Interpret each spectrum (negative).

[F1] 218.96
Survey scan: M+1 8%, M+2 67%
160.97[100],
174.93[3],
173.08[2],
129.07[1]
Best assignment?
Ion formula probably C8H5Cl2O3-. This scan alone may not settle the call. Retention 474 s. CE 35.

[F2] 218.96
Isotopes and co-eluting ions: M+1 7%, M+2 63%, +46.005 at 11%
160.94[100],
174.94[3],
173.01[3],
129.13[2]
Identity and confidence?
Ion formula C8H5Cl2O3-; adduct and structure open. This scan alone may not settle the call. Retention 462 s. CE 35.

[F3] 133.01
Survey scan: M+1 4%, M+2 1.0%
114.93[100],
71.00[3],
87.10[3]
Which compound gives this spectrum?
Ion formula probably C4H5O5-. This scan alone may not settle the call. Retention 472 s. CE 35.

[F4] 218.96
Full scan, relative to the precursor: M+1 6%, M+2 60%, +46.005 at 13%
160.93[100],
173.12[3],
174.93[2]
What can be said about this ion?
Ion formula probably C8H5Cl2O3-. This scan alone may not settle the call. Retention 459 s. CE 35.

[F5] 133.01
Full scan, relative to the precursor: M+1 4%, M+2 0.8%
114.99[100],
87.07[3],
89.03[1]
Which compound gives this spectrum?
Ion formula C4H5O5-; adduct and structure open. This scan alone may not settle the call. Retention 462 s. CE 35.

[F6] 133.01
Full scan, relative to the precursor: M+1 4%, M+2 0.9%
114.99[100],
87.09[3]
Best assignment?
Ion formula C4H5O5-; adduct and structure open. This scan alone may not settle the call. Retention 460 s. CE 35.

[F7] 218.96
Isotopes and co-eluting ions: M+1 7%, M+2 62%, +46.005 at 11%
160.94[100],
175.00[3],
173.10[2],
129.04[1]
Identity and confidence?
Likely inorganic or metal-containing ion. Retention 467 s. CE 35.

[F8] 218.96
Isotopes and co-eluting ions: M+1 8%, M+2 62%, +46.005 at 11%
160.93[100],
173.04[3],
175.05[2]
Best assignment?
Ion formula C8H5Cl2O3-; adduct and structure open. This scan alone may not settle the call. Retention 473 s. CE 35.

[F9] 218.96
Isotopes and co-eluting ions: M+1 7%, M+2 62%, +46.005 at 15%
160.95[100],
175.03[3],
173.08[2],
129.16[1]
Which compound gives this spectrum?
Ion formula probably C8H5Cl2O3-. Retention 469 s. CE 35.

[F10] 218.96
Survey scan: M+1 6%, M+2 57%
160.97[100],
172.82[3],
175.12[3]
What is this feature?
Ion formula probably C8H5Cl2O3-. Retention 460 s. CE 35.

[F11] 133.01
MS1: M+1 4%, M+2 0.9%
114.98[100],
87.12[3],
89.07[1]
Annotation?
Ion formula C4H5O5-; adduct and structure open. This scan alone may not settle the call. Retention 463 s. CE 35.

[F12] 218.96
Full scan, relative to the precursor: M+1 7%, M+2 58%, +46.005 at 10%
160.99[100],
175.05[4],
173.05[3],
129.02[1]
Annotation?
Ion formula probably C8H5Cl2O3-. This scan alone may not settle the call. Retention 464 s. CE 35.

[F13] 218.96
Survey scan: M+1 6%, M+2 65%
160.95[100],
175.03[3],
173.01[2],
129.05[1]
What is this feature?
Ion formula C8H5Cl2O3-; adduct and structure open. This scan alone may not settle the call. Retention 466 s. CE 35.

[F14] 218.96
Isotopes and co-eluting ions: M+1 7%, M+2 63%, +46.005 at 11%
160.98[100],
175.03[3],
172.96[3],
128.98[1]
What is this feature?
Likely inorganic or metal-containing ion. Retention 471 s. CE 35.

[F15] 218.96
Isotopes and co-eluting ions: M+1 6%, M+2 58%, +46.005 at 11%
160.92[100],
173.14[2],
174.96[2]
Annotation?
Ion formula probably C8H5Cl2O3-. This scan alone may not settle the call. Retention 476 s. CE 35.

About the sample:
Listed for the study as a whole: Jatropha curcas, blank sample
MS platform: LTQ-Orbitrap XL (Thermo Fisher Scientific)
Sample metadata: organism: Jatropha curcas; tissue: fruit; isolate: KDRI2022_SE15_JC0001; dev stage: stage 1 (female flower-buds)
Title: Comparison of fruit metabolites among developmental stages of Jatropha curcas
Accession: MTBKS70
